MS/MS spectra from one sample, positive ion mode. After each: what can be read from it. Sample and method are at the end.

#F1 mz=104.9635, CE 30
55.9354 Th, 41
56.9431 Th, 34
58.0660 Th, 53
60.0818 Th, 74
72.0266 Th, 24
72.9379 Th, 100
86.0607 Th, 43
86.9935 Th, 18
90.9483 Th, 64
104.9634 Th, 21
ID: Likely iron adduct ion: FeCH5O2+. Elutes at 3.4 min.

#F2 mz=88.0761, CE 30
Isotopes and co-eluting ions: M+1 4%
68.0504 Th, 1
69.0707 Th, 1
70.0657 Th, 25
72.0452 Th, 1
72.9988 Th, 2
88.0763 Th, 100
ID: The ion is C4H10NO+. Elutes at 3.4 min.
Candidates, with the chance of each: 28% Diethanolamine, OCCNCCO as [M+H-H2O]+; 5% 1,2-dimethylaziridin-2-ol, CN1CC1(C)O as [M+H]+; 4% 2-(1-Aziridinyl)ethanol, OCCN1CC1 as [M+H]+; 63% none of these
Peaks: 88.0763 precursor; 70.0657 C4H8N+ (H2O lost)

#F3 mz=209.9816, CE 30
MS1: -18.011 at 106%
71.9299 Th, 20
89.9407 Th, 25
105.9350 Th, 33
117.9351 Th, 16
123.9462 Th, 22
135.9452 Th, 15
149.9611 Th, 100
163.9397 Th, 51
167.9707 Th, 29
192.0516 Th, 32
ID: Likely inorganic or metal-containing ion. Elutes at 3.4 min.

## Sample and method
Organism: Homo sapiens
Instrument: Agilent 6545 QTOF
Preparation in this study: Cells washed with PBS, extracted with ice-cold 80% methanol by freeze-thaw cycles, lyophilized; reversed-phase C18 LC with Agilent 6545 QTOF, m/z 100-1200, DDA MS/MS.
Genotype: KDM2B knockdown (shKDM2B)
Strain: MDA-MB-231
Material: breast cancer cells
Extract: 80% methanol
Sample: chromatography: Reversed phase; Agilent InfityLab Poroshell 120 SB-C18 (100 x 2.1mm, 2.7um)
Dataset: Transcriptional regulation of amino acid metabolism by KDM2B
